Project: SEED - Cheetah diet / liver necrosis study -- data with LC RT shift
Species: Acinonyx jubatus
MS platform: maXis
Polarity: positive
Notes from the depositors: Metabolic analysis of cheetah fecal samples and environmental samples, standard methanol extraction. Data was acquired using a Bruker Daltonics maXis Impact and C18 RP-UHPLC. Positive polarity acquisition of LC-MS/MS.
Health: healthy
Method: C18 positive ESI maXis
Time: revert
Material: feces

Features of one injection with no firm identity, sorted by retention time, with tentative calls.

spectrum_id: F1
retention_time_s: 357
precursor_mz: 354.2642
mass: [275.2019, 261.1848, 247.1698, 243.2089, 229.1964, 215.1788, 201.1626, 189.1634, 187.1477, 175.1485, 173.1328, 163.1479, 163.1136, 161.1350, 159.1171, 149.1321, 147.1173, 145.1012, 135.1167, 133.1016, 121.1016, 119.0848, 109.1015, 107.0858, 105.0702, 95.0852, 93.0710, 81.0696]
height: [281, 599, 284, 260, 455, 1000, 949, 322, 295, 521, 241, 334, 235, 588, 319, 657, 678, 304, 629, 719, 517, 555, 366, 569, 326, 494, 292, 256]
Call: Ion formula C20H36NO4+; adduct and structure open. Estimated probability 0.94.
Peak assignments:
81.0696 C6H9+
95.0852 C7H11+
105.0702 C8H9+
107.0858 C8H11+
109.1015 C8H13+
119.0848 C9H11+
121.1016 C9H13+
133.1016 C10H13+
135.1167 C10H15+
145.1012 C11H13+
147.1173 C11H15+
149.1321 C11H17+
159.1171 C12H15+ loss of C8H21NO4
163.1479 C12H19+ loss of C8H17NO4
173.1328 C13H17+ loss of C7H19NO4
175.1485 C13H19+ loss of C7H17NO4
187.1477 C14H19+ loss of C6H17NO4
189.1634 C14H21+ loss of C6H15NO4
261.1848 C17H25O2+ loss of C3H11NO2

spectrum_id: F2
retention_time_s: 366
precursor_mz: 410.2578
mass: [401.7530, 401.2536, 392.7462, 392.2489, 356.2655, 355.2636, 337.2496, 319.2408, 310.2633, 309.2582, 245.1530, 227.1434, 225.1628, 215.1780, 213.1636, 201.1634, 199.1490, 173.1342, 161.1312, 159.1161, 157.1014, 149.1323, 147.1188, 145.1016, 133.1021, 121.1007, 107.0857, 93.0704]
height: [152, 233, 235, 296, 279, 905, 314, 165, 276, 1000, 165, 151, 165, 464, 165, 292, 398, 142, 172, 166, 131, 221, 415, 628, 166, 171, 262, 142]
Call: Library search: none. No formula scored well. By mass alone: 157.1014 C12H13+, 149.1323 C11H17+, 145.1016 C11H13+, 121.1007 C9H13+, 107.0857 C8H11+, 93.0704 C7H9+.

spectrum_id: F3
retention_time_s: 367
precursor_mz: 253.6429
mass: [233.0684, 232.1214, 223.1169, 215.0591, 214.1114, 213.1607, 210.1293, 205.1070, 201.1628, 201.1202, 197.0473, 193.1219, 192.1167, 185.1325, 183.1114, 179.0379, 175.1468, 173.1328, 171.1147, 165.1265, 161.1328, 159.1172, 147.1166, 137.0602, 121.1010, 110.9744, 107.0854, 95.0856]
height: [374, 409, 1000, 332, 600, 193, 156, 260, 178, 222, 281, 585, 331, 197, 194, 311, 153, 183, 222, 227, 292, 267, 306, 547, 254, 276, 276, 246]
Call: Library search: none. No formula scored well.

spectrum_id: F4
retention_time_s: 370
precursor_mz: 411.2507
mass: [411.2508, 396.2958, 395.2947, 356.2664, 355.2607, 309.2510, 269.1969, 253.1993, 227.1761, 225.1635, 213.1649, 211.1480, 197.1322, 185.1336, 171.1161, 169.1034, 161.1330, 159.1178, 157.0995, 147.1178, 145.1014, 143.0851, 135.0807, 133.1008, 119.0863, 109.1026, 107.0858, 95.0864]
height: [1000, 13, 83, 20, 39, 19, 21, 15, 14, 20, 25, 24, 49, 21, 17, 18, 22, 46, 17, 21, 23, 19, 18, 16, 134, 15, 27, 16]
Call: C24H36NaO4+; most likely C24H36O4 as [M+Na]+. No structure assigned. Likely class: Steroids and steroid derivatives. Estimated probability 0.83.
Peak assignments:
95.0864 C7H11+
107.0858 C8H11+
119.0863 C9H11+
133.1008 C10H13+
135.0807 C9H11O+
143.0851 C11H11+
145.1014 C11H13+
147.1178 C11H15+
159.1178 C12H15+
161.1330 C12H17+
171.1161 C13H15+
197.1322 C15H17+
211.1480 C16H19+
225.1635 C17H21+ loss of C7H15NaO4
355.2607 C22H36NaO2+ loss of C2O2
411.2508 C24H36NaO4+ precursor
Possible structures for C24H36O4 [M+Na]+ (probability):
3,12-Diketocholanic acid, CC(CCC(=O)O)C1CCC2C3CCC4CC(=O)CCC4(C)C3CC(=O)C12C, p=39%
7alpha-hydroxy-3-oxochol-4-en-24-oate, CC(CCC(=O)O)C1CCC2C3C(O)CC4=CC(=O)CCC4(C)C3CCC12C, p=16%
3,6-Diketocholanic acid, CC(CCC(=O)O)C1CCC2C3CC(=O)C4CC(=O)CCC4(C)C3CCC12C, p=8%
CC(CCC(=O)O)C1CC(=O)C2=C3CCC4CC(O)CCC4(C)C3CCC21C, p=5%
something else, p=32%

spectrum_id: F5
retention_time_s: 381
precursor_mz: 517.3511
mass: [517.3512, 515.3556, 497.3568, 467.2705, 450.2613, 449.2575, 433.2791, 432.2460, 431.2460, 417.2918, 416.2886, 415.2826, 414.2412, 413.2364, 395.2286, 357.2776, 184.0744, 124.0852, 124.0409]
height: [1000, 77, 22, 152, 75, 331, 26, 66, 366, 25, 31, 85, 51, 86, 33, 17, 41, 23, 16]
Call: Best ion formula, uncertain: C29H50NaO6+.

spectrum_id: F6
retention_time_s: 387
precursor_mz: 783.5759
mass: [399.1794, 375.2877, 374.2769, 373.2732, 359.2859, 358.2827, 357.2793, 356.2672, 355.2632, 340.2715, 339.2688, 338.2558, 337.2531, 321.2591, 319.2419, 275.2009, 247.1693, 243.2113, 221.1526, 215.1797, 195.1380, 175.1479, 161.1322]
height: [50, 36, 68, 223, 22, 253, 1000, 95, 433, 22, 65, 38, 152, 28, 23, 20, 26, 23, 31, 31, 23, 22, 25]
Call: [M+H]+ of C48H78O8; a weak lead is CC(CCC(=O)O)C1CCC2C3C(O)CC4CC(OC(=O)CCC(C)C5CCC6C7C(O)CC8CC(O)CCC8(C)C7CC(O)C56C)CCC4(C)C3CCC12C or something close to it. Estimated probability 0.52.
Peak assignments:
337.2531 C24H33O+
339.2688 C24H35O+
355.2632 C24H35O2+
357.2793 C24H37O2+
373.2732 C24H37O3+
399.1794 C23H27O6+
Possible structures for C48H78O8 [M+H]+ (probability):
CC(CCC(=O)O)C1CCC2C3C(O)CC4CC(OC(=O)CCC(C)C5CCC6C7C(O)CC8CC(O)CCC8(C)C7CC(O)C56C)CCC4(C)C3CCC12C, p=38%
CC(CCC(=O)OC1CCC2(C)C(C1)CC(O)C1C2CC(O)C2(C)C(C(C)CCC(=O)O)CCC12)C1CCC2C3CCC4CC(O)CCC4(C)C3CC(O)C12C, p=10%
CC(CCC(=O)OC1CCC2(C)C(C1)CC(O)C1C2CC(O)C2(C)C(C(C)CCC(=O)O)CCC12)C1CCC2C3C(O)CC4CC(O)CCC4(C)C3CCC12C, p=7%
something else, p=45%

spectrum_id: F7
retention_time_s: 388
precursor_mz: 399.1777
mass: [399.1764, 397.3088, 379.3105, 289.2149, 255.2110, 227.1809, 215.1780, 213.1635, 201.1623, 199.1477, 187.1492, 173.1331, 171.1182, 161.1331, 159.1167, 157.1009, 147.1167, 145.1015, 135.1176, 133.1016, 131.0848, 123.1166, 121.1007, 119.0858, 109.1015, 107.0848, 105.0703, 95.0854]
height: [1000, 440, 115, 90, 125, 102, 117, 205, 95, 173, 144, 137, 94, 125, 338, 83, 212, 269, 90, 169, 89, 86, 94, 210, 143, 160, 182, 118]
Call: C21H28NaO6+; most likely C21H28O6 as [M+Na]+. No structure assigned. This ion alone may not settle the call. Estimated probability 0.84.
Peak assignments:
95.0854 C7H11+
105.0703 C8H9+
107.0848 C8H11+
109.1015 C8H13+
119.0858 C9H11+
121.1007 C9H13+
123.1166 C9H15+
131.0848 C10H11+
133.1016 C10H13+
135.1176 C10H15+
145.1015 C11H13+
147.1167 C11H15+
157.1009 C12H13+
159.1167 C12H15+
161.1331 C12H17+
173.1331 C13H17+
199.1477 C15H19+
213.1635 C16H21+ loss of C5H7NaO6
399.1764 C21H28NaO6+ precursor

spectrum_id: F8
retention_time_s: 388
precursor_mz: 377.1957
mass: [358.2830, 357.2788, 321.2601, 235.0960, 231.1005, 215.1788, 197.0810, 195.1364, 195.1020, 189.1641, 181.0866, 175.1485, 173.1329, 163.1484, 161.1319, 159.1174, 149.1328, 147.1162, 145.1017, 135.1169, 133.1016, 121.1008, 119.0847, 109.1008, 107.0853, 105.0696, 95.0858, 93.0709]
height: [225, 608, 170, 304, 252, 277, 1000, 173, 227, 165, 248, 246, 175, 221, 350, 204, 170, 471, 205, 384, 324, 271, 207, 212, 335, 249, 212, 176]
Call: C21H29O6+; most likely C21H28O6 as [M+H]+. No structure assigned. Estimated probability 0.89.
Peak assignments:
95.0858 C7H11+
105.0696 C8H9+
107.0853 C8H11+
109.1008 C8H13+
119.0847 C9H11+
121.1008 C9H13+
133.1016 C10H13+
135.1169 C10H15+
145.1017 C11H13+
147.1162 C11H15+
149.1328 C11H17+
159.1174 C12H15+
161.1319 C12H17+
163.1484 C12H19+
173.1329 C13H17+
175.1485 C13H19+
181.0866 C10H13O3+ loss of C11H16O3
189.1641 C14H21+ loss of C7H8O6
195.1020 C11H15O3+ loss of C10H14O3
197.0810 C10H13O4+ loss of C11H16O2
215.1788 C16H23+ loss of C5H6O6
235.0960 C13H15O4+ loss of C8H14O2

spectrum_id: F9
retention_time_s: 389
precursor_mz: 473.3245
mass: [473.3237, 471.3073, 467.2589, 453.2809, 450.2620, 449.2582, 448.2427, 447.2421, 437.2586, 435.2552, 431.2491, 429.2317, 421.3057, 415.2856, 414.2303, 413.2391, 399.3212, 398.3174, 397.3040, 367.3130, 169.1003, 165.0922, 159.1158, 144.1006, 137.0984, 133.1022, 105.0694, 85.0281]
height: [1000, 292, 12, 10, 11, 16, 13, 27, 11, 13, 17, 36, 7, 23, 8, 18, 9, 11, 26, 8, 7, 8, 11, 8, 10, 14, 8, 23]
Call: Best ion formula, uncertain: C27H46NaO5+.

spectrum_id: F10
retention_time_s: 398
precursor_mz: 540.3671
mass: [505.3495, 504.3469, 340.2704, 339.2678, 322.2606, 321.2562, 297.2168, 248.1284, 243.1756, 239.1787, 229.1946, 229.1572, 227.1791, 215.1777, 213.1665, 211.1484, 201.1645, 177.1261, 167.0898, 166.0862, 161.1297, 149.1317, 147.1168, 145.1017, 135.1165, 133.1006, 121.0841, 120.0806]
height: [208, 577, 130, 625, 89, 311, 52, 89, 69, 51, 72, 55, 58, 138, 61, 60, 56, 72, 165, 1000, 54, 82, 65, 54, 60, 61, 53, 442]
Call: Likely Phe-DCA, CC(CCC(=O)NC(Cc1ccccc1)C(=O)O)C1CCC2C3CCC4CC(O)CCC4(C)C3CC(O)C12C (C33H49NO5, [M+H]+). Likely class: Steroids and steroid derivatives. Estimated probability 0.73.
Peak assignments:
120.0806 C8H10N+ phenylalanine immonium
133.1006 C10H13+
135.1165 C10H15+
145.1017 C11H13+
147.1168 C11H15+
149.1317 C11H17+
166.0862 C9H12NO2+ (*NC(Cc1ccccc1)C(=O)O)
201.1645 C15H21+
211.1484 C16H19+
227.1791 C17H23+
229.1946 C17H25+
239.1787 C18H23+
248.1284 C14H18NO3+ (*C(C)CCC(=O)NC(Cc1ccccc1)C(=O)O)
339.2678 C24H35O+
504.3469 C33H46NO3+ loss of 2 H2O
Possible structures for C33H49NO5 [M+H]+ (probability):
Phe-DCA, CC(CCC(=O)NC(Cc1ccccc1)C(=O)O)C1CCC2C3CCC4CC(O)CCC4(C)C3CC(O)C12C, p=73%
Phenylalanine conjugated chenodeoxycholic acid, CC(CCC(=O)NC(Cc1ccccc1)C(=O)O)C1CCC2C3C(O)CC4CC(O)CCC4(C)C3CCC12C, p=4%
something else, p=23%

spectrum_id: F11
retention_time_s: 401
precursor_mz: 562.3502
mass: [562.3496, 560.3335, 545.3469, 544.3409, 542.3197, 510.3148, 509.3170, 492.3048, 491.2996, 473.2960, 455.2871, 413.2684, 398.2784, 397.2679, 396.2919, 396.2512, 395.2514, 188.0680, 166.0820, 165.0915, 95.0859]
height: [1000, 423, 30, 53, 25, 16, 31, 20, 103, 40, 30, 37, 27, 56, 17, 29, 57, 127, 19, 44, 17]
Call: Ion formula C33H49NNaO5+; adduct and structure open.

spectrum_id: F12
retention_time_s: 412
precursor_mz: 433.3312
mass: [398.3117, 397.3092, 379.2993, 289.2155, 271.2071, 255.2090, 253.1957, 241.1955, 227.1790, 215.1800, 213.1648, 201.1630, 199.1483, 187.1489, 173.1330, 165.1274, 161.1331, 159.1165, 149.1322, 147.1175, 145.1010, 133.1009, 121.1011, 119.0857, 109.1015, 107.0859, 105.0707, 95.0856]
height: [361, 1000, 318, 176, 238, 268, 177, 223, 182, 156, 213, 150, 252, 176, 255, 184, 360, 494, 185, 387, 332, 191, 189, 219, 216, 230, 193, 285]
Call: [M+H-H2O]+ of C27H46O5; a weak lead is trihydroxycholestanoic acid, CC(CCCC(C)C1CCC2C3C(O)CC4CC(O)CCC4(C)C3CC(O)C12C)C(=O)O or something close to it. Likely class: Steroids and steroid derivatives. Estimated probability 0.50.
Peak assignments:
95.0856 C7H11+
105.0707 C8H9+
107.0859 C8H11+
109.1015 C8H13+
119.0857 C9H11+
121.1011 C9H13+
133.1009 C10H13+
145.1010 C11H13+
147.1175 C11H15+
149.1322 C11H17+
159.1165 C12H15+
161.1331 C12H17+
165.1274 C11H17O+
173.1330 C13H17+
187.1489 C14H19+
199.1483 C15H19+
201.1630 C15H21+
213.1648 C16H21+
215.1800 C16H23+
227.1790 C17H23+
241.1955 C18H25+ loss of C9H20O4
289.2155 C19H29O2+ loss of C8H16O2
379.2993 C27H39O+ loss of 3 H2O
397.3092 C27H41O2+ loss of 2 H2O
Possible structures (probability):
3beta,4beta-dihydroxycholest-5-en-26-oate, CC(CCCC(C)C1CCC2C3CC=C4C(O)C(O)CCC4(C)C3CCC12C)C(=O)O as [M+H]+, p=5%
trihydroxycholestanoic acid, CC(CCCC(C)C1CCC2C3C(O)CC4CC(O)CCC4(C)C3CC(O)C12C)C(=O)O as [M+H-H2O]+, p=4%
CC(CCCC(C)C1CC(O)C2C3C(O)CC4CC(O)CCC4(C)C3CCC12C)C(=O)O as [M+H-H2O]+, p=3%
CC(CCCC(C)C1C(O)CC2C3C(O)CC4CC(O)CCC4(C)C3CCC21C)C(=O)O as [M+H-H2O]+, p=3%
something else, p=85%

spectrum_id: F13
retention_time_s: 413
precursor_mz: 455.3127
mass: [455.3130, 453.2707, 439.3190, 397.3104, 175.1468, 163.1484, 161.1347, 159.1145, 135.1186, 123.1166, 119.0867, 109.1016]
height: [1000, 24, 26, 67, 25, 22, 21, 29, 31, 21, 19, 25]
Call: Best ion formula, uncertain: C27H44NaO4+. Estimated probability 0.86.
Peak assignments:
109.1016 C8H13+
123.1166 C9H15+
163.1484 C12H19+
397.3104 C27H41O2+ loss of H3NaO2
455.3130 C27H44NaO4+ precursor
Possible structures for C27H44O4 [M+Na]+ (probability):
3beta,4beta-dihydroxycholest-5-en-26-oate, CC(CCCC(C)C1CCC2C3CC=C4C(O)C(O)CCC4(C)C3CCC12C)C(=O)O, p=11%
3alpha,7alpha-Dihydroxy-5beta-cholest-23-en-26-oic acid, CC(C=CCC(C)C1CCC2C3C(O)CC4CC(O)CCC4(C)C3CCC12C)C(=O)O, p=6%
something else, p=83%

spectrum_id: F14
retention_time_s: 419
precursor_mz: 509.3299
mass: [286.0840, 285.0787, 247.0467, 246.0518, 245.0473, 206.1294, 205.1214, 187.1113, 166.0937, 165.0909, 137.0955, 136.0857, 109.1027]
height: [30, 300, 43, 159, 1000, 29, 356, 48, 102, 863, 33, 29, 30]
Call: C29H49O5S+; most likely C29H48O5S as [M+H]+. No structure assigned. Estimated probability 0.88.
Peak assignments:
165.0909 C10H13O2+
187.1113 C13H15O+
205.1214 C13H17O2+
245.0473 C10H13O5S+
285.0787 C13H17O5S+
Possible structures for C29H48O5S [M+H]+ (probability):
Cc1c(C)c2c(c(C)c1OS(=O)(=O)O)CCC(C)(C=CCC(C)CCCC(C)CCCC(C)C)O2 (in silico), p=10%
something else, p=90%

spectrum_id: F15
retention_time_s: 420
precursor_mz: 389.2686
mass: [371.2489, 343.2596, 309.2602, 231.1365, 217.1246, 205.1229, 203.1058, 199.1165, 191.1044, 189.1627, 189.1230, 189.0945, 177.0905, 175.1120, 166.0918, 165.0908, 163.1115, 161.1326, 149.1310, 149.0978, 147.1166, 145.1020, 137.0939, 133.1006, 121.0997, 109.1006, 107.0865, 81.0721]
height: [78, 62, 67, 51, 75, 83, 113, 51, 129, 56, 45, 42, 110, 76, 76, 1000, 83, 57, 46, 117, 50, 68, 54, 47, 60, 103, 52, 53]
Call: C24H37O4+; most likely C24H36O4 as [M+H]+. No structure assigned. Estimated probability 0.88.
Peak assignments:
107.0865 C8H11+
109.1006 C8H13+
133.1006 C10H13+
145.1020 C11H13+
147.1166 C11H15+
161.1326 C12H17+
163.1115 C11H15O+
165.0908 C10H13O2+
175.1120 C12H15O+
177.0905 C11H13O2+
203.1058 C13H15O2+ loss of C11H22O2
205.1229 C13H17O2+ loss of C11H20O2
Possible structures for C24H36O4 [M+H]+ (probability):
CC(=CCCC(C)CCCC1(C)CCc2c(C)c(O)c(C)c(C)c2O1)C(=O)O (in silico), p=15%
CCCCCCCC=CC1(C)CCc2c(C)c(OCC(=O)O)c(C)c(C)c2O1, p=9%
something else, p=76%

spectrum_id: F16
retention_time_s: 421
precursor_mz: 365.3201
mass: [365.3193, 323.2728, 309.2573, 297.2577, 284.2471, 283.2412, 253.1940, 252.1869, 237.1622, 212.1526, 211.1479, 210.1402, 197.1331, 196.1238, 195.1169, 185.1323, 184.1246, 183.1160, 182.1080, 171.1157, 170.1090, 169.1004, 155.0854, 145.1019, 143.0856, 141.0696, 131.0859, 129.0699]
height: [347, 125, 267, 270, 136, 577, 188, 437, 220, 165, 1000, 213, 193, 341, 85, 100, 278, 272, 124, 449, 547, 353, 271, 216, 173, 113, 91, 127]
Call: Best ion formula, uncertain: C27H41+. Estimated probability 0.75.
Peak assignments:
129.0699 C10H9+
131.0859 C10H11+
141.0696 C11H9+
143.0856 C11H11+
145.1019 C11H13+
155.0854 C12H11+
169.1004 C13H13+ loss of C14H28
170.1090 C13H14+•
183.1160 C14H15+ loss of C13H26
184.1246 C14H16+•
185.1323 C14H17+ loss of C13H24
195.1169 C15H15+ loss of C12H26
196.1238 C15H16+•
197.1331 C15H17+ loss of C12H24
210.1402 C16H18+•
211.1479 C16H19+ loss of C11H22
252.1869 C19H24+•
283.2412 C21H31+ loss of C6H10
297.2577 C22H33+ loss of C5H8
309.2573 C23H33+ loss of C4H8
323.2728 C24H35+ loss of C3H6
365.3193 C27H41+ precursor
Possible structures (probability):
Cc1cc2c(c3c1C(C(C)CCCC(C)C)CC3)CCC1CC(O)CCC21C as [M+H-H2O]+, p=9%
Cc1c2c(cc3c1CCC1(C)C3CCC1C(C)CCCC(C)C)C=CCC2 as [M+H]+, p=5%
something else, p=86%

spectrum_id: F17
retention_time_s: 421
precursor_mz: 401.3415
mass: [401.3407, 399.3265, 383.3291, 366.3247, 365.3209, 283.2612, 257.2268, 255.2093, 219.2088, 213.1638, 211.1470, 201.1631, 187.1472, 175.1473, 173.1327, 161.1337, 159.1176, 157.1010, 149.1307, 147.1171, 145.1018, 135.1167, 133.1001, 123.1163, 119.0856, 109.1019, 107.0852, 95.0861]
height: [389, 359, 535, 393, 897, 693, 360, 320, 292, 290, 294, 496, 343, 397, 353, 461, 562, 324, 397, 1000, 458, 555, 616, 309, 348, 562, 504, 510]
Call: C27H45O2+; most likely C27H44O2 as [M+H]+. No structure assigned. Likely class: Steroids and steroid derivatives. Estimated probability 0.86.
Peak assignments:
95.0861 C7H11+
107.0852 C8H11+
109.1019 C8H13+
119.0856 C9H11+
123.1163 C9H15+
135.1167 C10H15+
145.1018 C11H13+
147.1171 C11H15+
157.1010 C12H13+
159.1176 C12H15+
173.1327 C13H17+
175.1473 C13H19+
187.1472 C14H19+
201.1631 C15H21+
213.1638 C16H21+ loss of C11H24O2
257.2268 C19H29+ loss of C8H16O2
365.3209 C27H41+ loss of 2 H2O
401.3407 C27H45O2+ precursor
Possible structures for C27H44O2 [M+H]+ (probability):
Calcidiol, C=C1CCC(O)CC1=CC=C1CCCC2(C)C1CCC2C(C)CCCC(C)(C)O, p=30%
cholesta-5,7-dien-3beta,25-diol, CC(CCCC(C)(C)O)C1CCC2C3=CC=C4CC(O)CCC4(C)C3CCC21C, p=8%
CC(C)CC=CC(C)C1CCC2C3C(O)C=C4CC(O)CCC4(C)C3CCC12C, p=7%
24-oxocholesterol (LMST01010133), CC(C)C(=O)CCC(C)C1CCC2C3CC=C4CC(O)CCC4(C)C3CCC12C, p=7%
25-epoxycholesterol, CC(CCC1OC1(C)C)C1CCC2C3CC=C4CC(O)CCC4(C)C3CCC12C, p=6%
something else, p=42%

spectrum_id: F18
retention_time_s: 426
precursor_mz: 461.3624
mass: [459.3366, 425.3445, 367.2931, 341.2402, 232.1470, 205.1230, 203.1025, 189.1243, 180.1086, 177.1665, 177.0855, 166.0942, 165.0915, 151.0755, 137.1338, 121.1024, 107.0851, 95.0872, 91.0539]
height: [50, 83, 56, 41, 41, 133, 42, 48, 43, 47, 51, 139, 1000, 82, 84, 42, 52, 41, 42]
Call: Ion formula C29H49O4+; adduct and structure open. Likely class: Prenol lipids. This scan alone may not settle the call. Estimated probability 0.97.
Peak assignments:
91.0539 C7H7+
107.0851 C8H11+
151.0755 C9H11O2+
165.0915 C10H13O2+
205.1230 C13H17O2+
Possible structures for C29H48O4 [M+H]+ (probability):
13'-carboxy-alpha-tocopherol, Cc1c(C)c2c(c(C)c1O)CCC(C)(CCCC(C)CCCC(C)CCCC(C)C(=O)O)O2, p=16%
Cc1c(O)cc2c(c1C)OC(C)(CCCC(C)C(CCC(C)CCCC(C)C)C(=O)O)CC2, p=7%
something else, p=77%

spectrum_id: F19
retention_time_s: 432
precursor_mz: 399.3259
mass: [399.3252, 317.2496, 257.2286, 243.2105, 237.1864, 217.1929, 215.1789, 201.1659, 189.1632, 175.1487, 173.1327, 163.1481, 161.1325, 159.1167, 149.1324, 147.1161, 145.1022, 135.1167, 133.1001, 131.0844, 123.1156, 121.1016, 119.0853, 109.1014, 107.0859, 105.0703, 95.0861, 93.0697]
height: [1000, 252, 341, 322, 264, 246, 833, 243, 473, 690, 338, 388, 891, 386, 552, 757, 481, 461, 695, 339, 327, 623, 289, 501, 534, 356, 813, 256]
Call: C27H43O2+; most likely C27H46O4 as [M+H-2H2O]+. No structure assigned. Likely class: Steroids and steroid derivatives. Estimated probability 0.73.
Peak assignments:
93.0697 C7H9+
95.0861 C7H11+
105.0703 C8H9+
107.0859 C8H11+
109.1014 C8H13+
119.0853 C9H11+
121.1016 C9H13+
135.1167 C10H15+
147.1161 C11H15+
149.1324 C11H17+
159.1167 C12H15+
161.1325 C12H17+
163.1481 C12H19+
173.1327 C13H17+
175.1487 C13H19+
189.1632 C14H21+
215.1789 C16H23+ loss of C11H20O2
243.2105 C18H27+ loss of C9H16O2
399.3252 C27H43O2+ precursor
Possible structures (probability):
3beta,7beta-Dihydroxy-5beta-cholestan-26-oic acid, CC(CCCC(C)C1CCC2C3C(O)CC4CC(O)CCC4(C)C3CCC12C)C(=O)O as [M+H-2H2O]+, p=21%
3-hydroxy-5-cholestenoic acid, CC(CCCC(C)C1CCC2C3CC=C4CC(O)CCC4(C)C3CCC12C)C(=O)O as [M+H-H2O]+, p=20%
something else, p=59%
